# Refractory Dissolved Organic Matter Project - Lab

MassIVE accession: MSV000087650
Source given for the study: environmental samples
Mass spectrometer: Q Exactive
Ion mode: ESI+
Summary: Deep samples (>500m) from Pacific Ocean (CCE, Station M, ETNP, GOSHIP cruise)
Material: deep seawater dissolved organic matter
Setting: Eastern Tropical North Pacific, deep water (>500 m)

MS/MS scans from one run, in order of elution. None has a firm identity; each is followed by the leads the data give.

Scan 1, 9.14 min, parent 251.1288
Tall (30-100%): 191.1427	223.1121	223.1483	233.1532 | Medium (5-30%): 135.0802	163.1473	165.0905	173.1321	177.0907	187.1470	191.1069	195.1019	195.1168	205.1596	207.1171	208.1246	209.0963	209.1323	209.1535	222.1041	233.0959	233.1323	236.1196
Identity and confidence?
Precursor loses C2H4O2 to 191.1069. Fragments with one fitting formula: 173.1321 C13H17+, 165.0905 C10H13O2+, 163.1473 C12H19+, 135.0802 C9H11O+.

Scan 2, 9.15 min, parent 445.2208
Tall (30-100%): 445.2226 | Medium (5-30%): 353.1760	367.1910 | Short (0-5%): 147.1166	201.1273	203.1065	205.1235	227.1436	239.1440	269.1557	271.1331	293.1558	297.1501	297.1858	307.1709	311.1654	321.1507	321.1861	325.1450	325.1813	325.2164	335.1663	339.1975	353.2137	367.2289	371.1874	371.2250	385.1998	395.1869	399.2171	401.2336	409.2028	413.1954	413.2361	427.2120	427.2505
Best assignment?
Best ion formula, uncertain: C25H33O7+. This scan alone may not settle the call.

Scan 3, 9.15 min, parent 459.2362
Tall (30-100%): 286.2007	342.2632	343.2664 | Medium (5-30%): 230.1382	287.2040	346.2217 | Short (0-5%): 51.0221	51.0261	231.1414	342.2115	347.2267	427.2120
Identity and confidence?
The ion is C26H35O7+. This scan alone may not settle the call.

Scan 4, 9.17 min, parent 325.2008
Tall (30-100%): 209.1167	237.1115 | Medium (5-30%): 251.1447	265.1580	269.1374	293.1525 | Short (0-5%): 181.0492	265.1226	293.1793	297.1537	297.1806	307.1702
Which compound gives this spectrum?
C18H29O5+; most likely C18H28O5 as [M+H]+. No structure assigned. This scan alone may not settle the call.
Annotated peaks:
- 209.1167 C12H17O3+ loss of C6H12O2
- 237.1115 C13H17O4+ loss of C5H12O
- 269.1374 C14H21O5+ loss of C4H8

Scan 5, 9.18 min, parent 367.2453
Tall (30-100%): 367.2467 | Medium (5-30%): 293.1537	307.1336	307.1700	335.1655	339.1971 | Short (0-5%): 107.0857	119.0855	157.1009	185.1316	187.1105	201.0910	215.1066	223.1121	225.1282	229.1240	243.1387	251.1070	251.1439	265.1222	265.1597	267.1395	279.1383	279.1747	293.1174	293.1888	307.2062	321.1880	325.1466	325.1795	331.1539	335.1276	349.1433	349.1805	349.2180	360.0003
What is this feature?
Fragments with one fitting formula: 157.1009 C12H13+, 119.0855 C9H11+, 107.0857 C8H11+.

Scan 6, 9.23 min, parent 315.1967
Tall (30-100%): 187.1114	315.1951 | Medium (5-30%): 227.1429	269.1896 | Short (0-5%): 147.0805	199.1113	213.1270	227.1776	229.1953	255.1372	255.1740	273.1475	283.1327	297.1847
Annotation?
[M+H]+ of C20H26O3; best candidate, uncertain: CC(C)c1ccc2c(c1)C(=O)CC1C(C)(C(=O)O)CCCC21C. Likely class: Prenol lipids.
Structure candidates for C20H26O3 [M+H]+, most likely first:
- CC(C)c1ccc2c(c1)C(=O)CC1C(C)(C(=O)O)CCCC21C, p=0.54
- CC(C)c1ccc2c(c1)C(=O)CC1(C)C(C(=O)O)CCCC21C, p=0.08
- CC(C)c1ccc2c(c1)C(=O)CC1C(C)(C)CCCC21C(=O)O, p=0.07
- CC(C)c1ccc2c(c1)CC(=O)C1C(C)(C(=O)O)CCCC21C, p=0.06
- something else, p=0.25
Annotated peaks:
- 187.1114 C13H15O+ loss of C7H12O2
- 199.1113 C14H15O+ loss of C6H12O2
- 227.1429 C16H19O+ loss of C4H8O2
- 255.1372 C17H19O2+ loss of C3H8O
- 269.1896 C19H25O+ loss of CH2O2
- 315.1951 C20H27O3+ precursor

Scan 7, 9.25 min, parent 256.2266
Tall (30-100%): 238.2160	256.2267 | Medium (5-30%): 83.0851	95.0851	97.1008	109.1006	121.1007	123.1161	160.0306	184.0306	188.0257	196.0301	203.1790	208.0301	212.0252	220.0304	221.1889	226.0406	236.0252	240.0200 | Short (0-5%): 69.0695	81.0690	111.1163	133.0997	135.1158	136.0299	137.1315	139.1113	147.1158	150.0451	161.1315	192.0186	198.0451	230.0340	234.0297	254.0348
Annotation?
Best ion formula, uncertain: C15H30NO2+.
Annotated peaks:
- 81.0690 C6H9+ loss of C9H21NO2
- 83.0851 C6H11+ loss of C9H19NO2
- 95.0851 C7H11+ loss of C8H19NO2
- 97.1008 C7H13+ loss of C8H17NO2
- 109.1006 C8H13+ loss of C7H17NO2
- 111.1163 C8H15+ loss of C7H15NO2
- 121.1007 C9H13+ loss of C6H17NO2
- 123.1161 C9H15+ loss of C6H15NO2
- 139.1113 C9H15O+ loss of C6H15NO
- 203.1790 C15H23+ loss of 2 H2O + NH3
- 221.1889 C15H25O+ loss of H2O + NH3
- 238.2160 C15H28NO+ loss of H2O
- 256.2267 C15H30NO2+ precursor

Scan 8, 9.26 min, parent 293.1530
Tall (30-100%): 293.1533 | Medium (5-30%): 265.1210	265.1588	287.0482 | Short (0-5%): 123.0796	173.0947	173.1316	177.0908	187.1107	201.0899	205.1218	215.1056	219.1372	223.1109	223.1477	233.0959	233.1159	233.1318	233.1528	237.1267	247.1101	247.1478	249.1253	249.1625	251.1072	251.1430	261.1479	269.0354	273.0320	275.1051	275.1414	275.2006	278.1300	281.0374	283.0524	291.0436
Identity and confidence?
Best ion formula, uncertain: C20H21O2+.

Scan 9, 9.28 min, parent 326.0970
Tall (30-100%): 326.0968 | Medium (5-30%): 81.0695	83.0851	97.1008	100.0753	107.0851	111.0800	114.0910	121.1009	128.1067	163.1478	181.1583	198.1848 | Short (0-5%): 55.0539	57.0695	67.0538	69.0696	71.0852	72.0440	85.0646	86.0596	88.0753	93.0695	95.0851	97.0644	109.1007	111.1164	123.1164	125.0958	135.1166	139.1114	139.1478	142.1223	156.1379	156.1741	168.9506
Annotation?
Fragments with one fitting formula: 128.1067 C7H14NO+, 125.0958 C8H13O+, 123.1164 C9H15+, 121.1009 C9H13+, 114.0910 C6H12NO+, 111.1164 C8H15+, 111.0800 C7H11O+, 109.1007 C8H13+, 107.0851 C8H11+, 100.0753 C5H10NO+, 97.1008 C7H13+, 97.0644 C6H9O+, 95.0851 C7H11+, 93.0695 C7H9+, 88.0753 C4H10NO+, 86.0596 C4H8NO+, 83.0851 C6H11+, 81.0695 C6H9+, 72.0440 C3H6NO+, 69.0696 C5H9+.

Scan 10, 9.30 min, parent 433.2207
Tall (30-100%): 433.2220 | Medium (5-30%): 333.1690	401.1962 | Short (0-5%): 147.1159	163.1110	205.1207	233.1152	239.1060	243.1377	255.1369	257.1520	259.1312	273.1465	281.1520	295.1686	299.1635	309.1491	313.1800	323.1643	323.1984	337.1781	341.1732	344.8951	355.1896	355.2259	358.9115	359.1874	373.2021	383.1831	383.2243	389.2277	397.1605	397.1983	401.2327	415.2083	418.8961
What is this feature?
Best ion formula, uncertain: C24H33O7+.
Structure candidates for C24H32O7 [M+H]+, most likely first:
- Eplerenone hydroxy acid, COC(=O)C1CC2=CC(=O)CCC2(C)C23OC2CC2(C)C(CCC2(O)CCC(=O)O)C13, p=0.15
- COC(=O)C1CC2=CC(=O)CC3OC4(CCC5(C)C(CCC5(O)CCC(=O)O)C14)C23C, p=0.04
- something else, p=0.81
Annotated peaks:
- 147.1159 C11H15+
- 163.1110 C11H15O+
- 205.1207 C13H17O2+
- 239.1060 C16H15O2+ loss of C8H18O5
- 243.1377 C16H19O2+ loss of C8H14O5
- 255.1369 C17H19O2+ loss of C7H14O5
- 257.1520 C17H21O2+ loss of C7H12O5
- 259.1312 C16H19O3+ loss of C8H14O4
- 273.1465 C17H21O3+ loss of C7H12O4
- 281.1520 C19H21O2+ loss of C5H12O5
- 295.1686 C20H23O2+ loss of C4H10O5
- 299.1635 C19H23O3+ loss of C5H10O4
- 323.1984 C22H27O2+ loss of C2H6O5
- 333.1690 C19H25O5+ loss of C5H8O2
- 337.1781 C22H25O3+ loss of C2H8O4
- 341.1732 C21H25O4+ loss of C3H8O3
- 355.1896 C22H27O4+ loss of C2H6O3
- 355.2259 C23H31O3+ loss of CH2O4
- 383.1831 C23H27O5+ loss of CH6O2
- 397.1983 C24H29O5+ loss of 2 H2O
- 433.2220 C24H33O7+ precursor

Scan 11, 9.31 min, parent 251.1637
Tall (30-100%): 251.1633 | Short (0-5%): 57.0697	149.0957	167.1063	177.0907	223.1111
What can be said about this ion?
C15H23O3+; most likely C15H22O3 as [M+H]+. No structure assigned.
Structure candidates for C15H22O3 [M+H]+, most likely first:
- CC(C)(C)C(=O)OCC1=CC(=O)C2CC1C2(C)C, p=0.37
- butyl (2R)-2-(4-ethylphenoxy)propanoate, CCCCOC(=O)C(C)Oc1ccc(CC)cc1, p=0.04
- something else, p=0.59
Annotated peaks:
- 57.0697 C4H9+ loss of C11H14O3
- 149.0957 C10H13O+ loss of C5H10O2
- 167.1063 C10H15O2+ loss of C5H8O
- 177.0907 C11H13O2+ loss of C4H10O
- 251.1633 C15H23O3+ precursor

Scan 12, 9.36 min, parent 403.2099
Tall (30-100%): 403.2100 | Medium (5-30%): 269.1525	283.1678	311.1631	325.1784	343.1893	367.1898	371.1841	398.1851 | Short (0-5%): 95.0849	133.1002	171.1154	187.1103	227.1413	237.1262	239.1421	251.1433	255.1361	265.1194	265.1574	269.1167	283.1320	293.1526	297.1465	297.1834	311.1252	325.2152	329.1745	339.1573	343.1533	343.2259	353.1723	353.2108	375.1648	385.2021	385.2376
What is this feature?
Fragments with one fitting formula: 133.1002 C10H13+, 95.0849 C7H11+.

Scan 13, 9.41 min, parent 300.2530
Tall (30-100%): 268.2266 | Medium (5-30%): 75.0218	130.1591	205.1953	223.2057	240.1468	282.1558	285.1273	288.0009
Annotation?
The ion is C17H34NO3+. This scan alone may not settle the call.
Annotated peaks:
- 130.1591 C8H20N+ loss of C9H14O3
- 223.2057 C15H27O+ loss of C2H7NO2
- 268.2266 C16H30NO2+ loss of CH4O

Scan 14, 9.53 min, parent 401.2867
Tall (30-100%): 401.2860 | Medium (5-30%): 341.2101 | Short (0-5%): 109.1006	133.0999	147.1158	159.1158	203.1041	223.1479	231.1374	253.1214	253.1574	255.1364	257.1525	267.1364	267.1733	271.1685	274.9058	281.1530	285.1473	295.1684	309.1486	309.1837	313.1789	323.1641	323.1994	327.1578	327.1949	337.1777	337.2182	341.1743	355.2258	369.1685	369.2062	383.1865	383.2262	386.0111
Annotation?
The ion is C20H42NaO6+. This ion alone may not settle the call.

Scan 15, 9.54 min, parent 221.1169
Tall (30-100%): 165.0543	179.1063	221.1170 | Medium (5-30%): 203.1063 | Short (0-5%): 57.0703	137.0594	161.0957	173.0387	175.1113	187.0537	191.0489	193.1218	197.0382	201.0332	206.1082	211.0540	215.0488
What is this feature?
C13H17O3+; most likely C13H16O3 as [M+H]+. No structure assigned.
Annotated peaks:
- 161.0957 C11H13O+ loss of C2H4O2
- 165.0543 C9H9O3+ loss of C4H8
- 179.1063 C11H15O2+ loss of C2H2O
- 193.1218 C12H17O2+ loss of CO
- 203.1063 C13H15O2+ loss of H2O
- 221.1170 C13H17O3+ precursor

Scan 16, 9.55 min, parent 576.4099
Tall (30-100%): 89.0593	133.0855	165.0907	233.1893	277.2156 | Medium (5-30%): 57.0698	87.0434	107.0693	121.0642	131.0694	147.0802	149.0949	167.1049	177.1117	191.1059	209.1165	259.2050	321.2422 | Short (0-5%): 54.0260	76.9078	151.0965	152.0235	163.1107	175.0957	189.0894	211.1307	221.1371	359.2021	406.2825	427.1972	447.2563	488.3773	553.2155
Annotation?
[M+NH4]+ of C30H54O9; best candidate, uncertain: Anapoe-X-114, CC(C)(C)CC(C)(C)c1ccc(OCCOCCOCCOCCOCCOCCOCCOCCO)cc1.
Structure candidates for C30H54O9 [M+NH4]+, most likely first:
- Anapoe-X-114, CC(C)(C)CC(C)(C)c1ccc(OCCOCCOCCOCCOCCOCCOCCOCCO)cc1, p=0.52
- CCCCCCCCc1ccc(OCCOCCOCCOCCOCCOCCOCCOCCO)cc1, p=0.11
- something else, p=0.37
Annotated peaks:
- 57.0698 C4H9+
- 87.0434 C4H7O2+
- 89.0593 C4H9O2+
- 107.0693 C4H11O3+
- 121.0642 C8H9O+
- 131.0694 C6H11O3+
- 133.0855 C6H13O3+
- 147.0802 C10H11O+
- 149.0949 C10H13O+
- 165.0907 C10H13O2+
- 177.1117 C8H17O4+
- 191.1059 C12H15O2+
- 209.1165 C12H17O3+
- 233.1893 C16H25O+
- 259.2050 C18H27O+
- 277.2156 C18H29O2+
- 447.2563 C22H39O9+ loss of C8H19N
